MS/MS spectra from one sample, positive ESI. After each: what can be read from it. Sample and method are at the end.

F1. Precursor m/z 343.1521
• 163.0744 — 100 [C10H11O2+],
• 105.0335 — 91 [C7H5O+],
• 164.0753 — 12,
• 106.0369 — 9,
• 341.2095 — 8,
• 181.0497 — 7 [C9H9O4+],
• 129.0695 — 6 [C10H9+],
• 139.0489 — 6,
• 299.1170 — 5
ID: Tentatively Di(propylene glycol) dibenzoate, CC(COCC(C)OC(=O)c1ccccc1)OC(=O)c1ccccc1 (C20H22O5, [M+H]+). Likely class: Benzene and substituted derivatives. RT 168 s.
Chance of each structure for C20H22O5 [M+H]+: Di(propylene glycol) dibenzoate, CC(COCC(C)OC(=O)c1ccccc1)OC(=O)c1ccccc1 0.60; 2-(2-benzoyloxypropoxy)propyl benzoate, CC(COC(=O)c1ccccc1)OCC(C)OC(=O)c1ccccc1 0.11; 3-(3-benzoyloxypropoxy)propyl benzoate, O=C(OCCCOCCCOC(=O)c1ccccc1)c1ccccc1 0.10; 2-(1-benzoyloxypropan-2-yloxy)propyl benzoate, CC(COC(=O)c1ccccc1)OC(C)COC(=O)c1ccccc1 0.09; other 0.10

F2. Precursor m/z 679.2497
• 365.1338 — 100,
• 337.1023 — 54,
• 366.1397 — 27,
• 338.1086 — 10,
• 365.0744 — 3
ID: Ranked ion formulas (unconfirmed): C29H43O18+ (score 0.11, explains 96%). RT 139 s.

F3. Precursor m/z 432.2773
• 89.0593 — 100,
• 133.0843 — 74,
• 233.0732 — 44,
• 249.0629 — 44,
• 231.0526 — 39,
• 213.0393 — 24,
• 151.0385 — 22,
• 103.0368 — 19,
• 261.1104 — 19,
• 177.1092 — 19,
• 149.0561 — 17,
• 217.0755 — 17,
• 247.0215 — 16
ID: [M+NH4]+ of C18H38O10, probably Nonaethylene glycol, OCCOCCOCCOCCOCCOCCOCCOCCOCCO. RT 181 s.

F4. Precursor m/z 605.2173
• 605.2173 — 100 [C28H38NaO13+ precursor],
• 291.1167 — 24,
• 365.1353 — 9 [C20H22NaO5+],
• 249.1083 — 7 [C12H18NaO4+],
• 337.1011 — 7 [C9H21O13+],
• 445.1782 — 4,
• 292.1233 — 4,
• 167.0672 — 3 [C7H12NaO3+],
• 495.1490 — 2,
• 251.1139 — 2,
• 444.1731 — 2,
• 265.1036 — 2,
• 293.1287 — 2,
• 250.1123 — 2,
• 366.1324 — 2,
• 338.1056 — 1,
• 339.1739 — 1 [C25H23O+],
• 291.0556 — 1 [C7H15O12+],
• 321.1309 — 1,
• 266.1332 — 1,
• 267.1537 — 1,
• 281.1320 — 1,
• 295.1149 — 1,
• 307.1435 — 1,
• 285.0641 — 1 [C12H13O8+],
• 496.1635 — 1
ID: Likely Lyoniresinol 9'-glucoside, COc1cc(C2c3c(cc(OC)c(O)c3OC)CC(CO)C2COC2OC(CO)C(O)C(O)C2O)cc(OC)c1O or a close isomer (C28H38O13, [M+Na]+). Likely class: Lignan glycosides. RT 190 s.
Chance of each structure for C28H38O13 [M+Na]+: Lyoniresinol 9'-glucoside, COc1cc(C2c3c(cc(OC)c(O)c3OC)CC(CO)C2COC2OC(CO)C(O)C(O)C2O)cc(OC)c1O 0.71; Lyoniresinol 9-glucoside, COc1cc(C2c3c(cc(OC)c(O)c3OC)CC(COC3OC(CO)C(O)C(O)C3O)C2CO)cc(OC)c1O 0.03; other 0.26

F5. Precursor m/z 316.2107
• 149.0583 — 100 [C9H9O2+],
• 105.0334 — 31 [C7H5O+],
• 102.0913 — 23 [C5H12NO+],
• 150.0631 — 12,
• 123.1157 — 8 [C9H15+],
• 316.2125 — 6 [C16H30NO5+ precursor],
• 128.1067 — 4 [C7H14NO+],
• 106.0369 — 3
ID: Ion C16H30NO5+, likely [M+H]+ of C16H29NO5; structure open. A better scan would help confirm this. RT 141 s.
Chance of each structure for C16H29NO5 [M+H]+: COC(=O)CCC(=O)OCCN1C(C)(C)CC(O)CC1(C)C 0.09; CC1(C)CC(OC(=O)CCCC(=O)O)CC(C)(C)N1CCO (in silico) 0.03; other 0.88

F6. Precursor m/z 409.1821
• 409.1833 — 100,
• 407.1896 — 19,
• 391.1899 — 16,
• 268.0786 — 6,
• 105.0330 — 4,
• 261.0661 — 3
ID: Best ion formula, uncertain: C19H30NaO8+. A better scan would help confirm this. RT 164 s.

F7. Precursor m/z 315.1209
• 149.0588 — 100 [C9H9O2+ from *CCOC(=O)c1ccccc1],
• 105.0332 — 34 [C7H5O+ benzoyl],
• 150.0612 — 10
ID: [M+H]+ of C18H18O5, probably Diethylene glycol dibenzoate, O=C(OCCOCCOC(=O)c1ccccc1)c1ccccc1. A better scan would help confirm this. RT 129 s.
Chance of each structure for C18H18O5 [M+H]+: Diethylene glycol dibenzoate, O=C(OCCOCCOC(=O)c1ccccc1)c1ccccc1 0.80; other 0.20

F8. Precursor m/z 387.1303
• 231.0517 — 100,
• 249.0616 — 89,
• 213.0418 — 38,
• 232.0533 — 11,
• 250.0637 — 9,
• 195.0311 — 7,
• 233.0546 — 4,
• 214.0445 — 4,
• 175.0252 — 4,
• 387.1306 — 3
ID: Ranked ion formulas (unconfirmed): C18H19N4O6+ (score 0.13, explains 90%). RT 178 s.

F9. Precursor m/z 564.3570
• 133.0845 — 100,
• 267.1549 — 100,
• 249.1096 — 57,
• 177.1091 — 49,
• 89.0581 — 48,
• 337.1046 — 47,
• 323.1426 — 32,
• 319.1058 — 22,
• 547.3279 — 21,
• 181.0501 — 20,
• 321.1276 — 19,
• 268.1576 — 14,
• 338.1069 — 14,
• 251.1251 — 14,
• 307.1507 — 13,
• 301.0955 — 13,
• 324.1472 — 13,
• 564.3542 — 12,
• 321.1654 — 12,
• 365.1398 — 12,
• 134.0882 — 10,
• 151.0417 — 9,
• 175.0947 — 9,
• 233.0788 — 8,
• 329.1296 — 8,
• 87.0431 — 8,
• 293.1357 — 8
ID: Composition C24H54NO13+; not identified further. A better scan would help confirm this. RT 200 s.

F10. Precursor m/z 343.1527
• 181.0486 — 100 [C9H9O4+],
• 163.0745 — 74 [C10H11O2+],
• 105.0331 — 73 [C7H5O+],
• 341.1948 — 15,
• 140.0464 — 12,
• 182.0506 — 11,
• 164.0771 — 10,
• 155.0682 — 8,
• 106.0361 — 8,
• 153.0507 — 7,
• 181.0164 — 5,
• 125.0559 — 4,
• 233.0688 — 4
ID: Tentatively Di(propylene glycol) dibenzoate, CC(COCC(C)OC(=O)c1ccccc1)OC(=O)c1ccccc1 (C20H22O5, [M+H]+). RT 197 s.
Chance of each structure for C20H22O5 [M+H]+: Di(propylene glycol) dibenzoate, CC(COCC(C)OC(=O)c1ccccc1)OC(=O)c1ccccc1 0.51; 2-(2-benzoyloxypropoxy)propyl benzoate, CC(COC(=O)c1ccccc1)OCC(C)OC(=O)c1ccccc1 0.18; 3-(3-benzoyloxypropoxy)propyl benzoate, O=C(OCCCOCCCOC(=O)c1ccccc1)c1ccccc1 0.08; other 0.23

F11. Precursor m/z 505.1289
• 505.1284 — 100 [C22H26NaO12+ precursor],
• 181.0479 — 21,
• 265.1390 — 10,
• 162.0260 — 10,
• 267.1579 — 7,
• 307.1516 — 4,
• 261.1078 — 4 [C13H18NaO4+],
• 337.1039 — 4,
• 305.0937 — 4,
• 291.0388 — 4,
• 365.0848 — 4,
• 277.0871 — 3,
• 293.1264 — 3 [C12H21O8+]
ID: [M+Na]+ of C22H26O12; a weak lead is COc1cc(OC2OC(COC(=O)c3cc(OC)c(O)c(OC)c3)C(O)C(O)C2O)ccc1O or something close to it. RT 198 s.
Chance of each structure for C22H26O12 [M+Na]+: 4-Hydroxy-2-methoxyphenol 1-O-(6-O-syringoyl)glucoside, COc1cc(O)ccc1OC1OC(COC(=O)c2cc(OC)c(O)c(OC)c2)C(O)C(O)C1O 0.18; COc1cc(OC2OC(COC(=O)c3cc(OC)c(O)c(OC)c3)C(O)C(O)C2O)ccc1O 0.07; other 0.75

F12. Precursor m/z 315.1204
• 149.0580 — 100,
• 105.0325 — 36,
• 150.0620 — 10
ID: Composition C18H19O5+; not identified further. A better scan would help confirm this. Much of the strong signal is not assigned to this ion. RT 163 s.

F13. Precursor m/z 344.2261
• 163.0748 — 100 [C10H11O2+],
• 105.0331 — 76 [C7H5O+],
• 164.0765 — 16,
• 133.0851 — 11 [C6H13O3+ from *CCOCCOCCO],
• 89.0585 — 10 [C4H9O2+ from *CCOCCO],
• 327.1974 — 7,
• 106.0390 — 5
ID: [M+NH4]+ of C14H30O8, probably heptaethylene glycol, OCCOCCOCCOCCOCCOCCOCCO. Likely class: Organooxygen compounds. A better scan would help confirm this. RT 159 s.
Chance of each structure for C14H30O8 [M+NH4]+: heptaethylene glycol, OCCOCCOCCOCCOCCOCCOCCO 0.78; other 0.22

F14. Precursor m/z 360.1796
• 235.0826 — 100,
• 217.0725 — 74,
• 163.0735 — 58,
• 199.0629 — 36,
• 105.0330 — 31 [C7H5O+],
• 236.0826 — 11,
• 218.0764 — 9,
• 249.0673 — 9,
• 167.0690 — 7 [C9H11O3+],
• 231.0470 — 7,
• 181.0509 — 7 [C9H9O4+],
• 193.0858 — 6 [C11H13O3+],
• 149.0588 — 5 [C9H9O2+],
• 164.0770 — 5
ID: Best ion formula, uncertain: C20H26NO5+. RT 183 s.

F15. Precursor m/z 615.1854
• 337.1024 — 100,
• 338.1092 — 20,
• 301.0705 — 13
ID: Ranked ion formulas (unconfirmed): C34H31O11+ (score 0.17, explains 96%). RT 162 s.

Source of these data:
Species: Homo sapiens
Mass spectrometer: maXis
Preparation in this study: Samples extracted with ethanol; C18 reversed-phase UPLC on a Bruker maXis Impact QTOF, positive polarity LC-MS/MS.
Method: C18 RP-UPLC maXis Impact positive mode
Material: skin swab
Clinical group: healthy late preterm infant
Tags: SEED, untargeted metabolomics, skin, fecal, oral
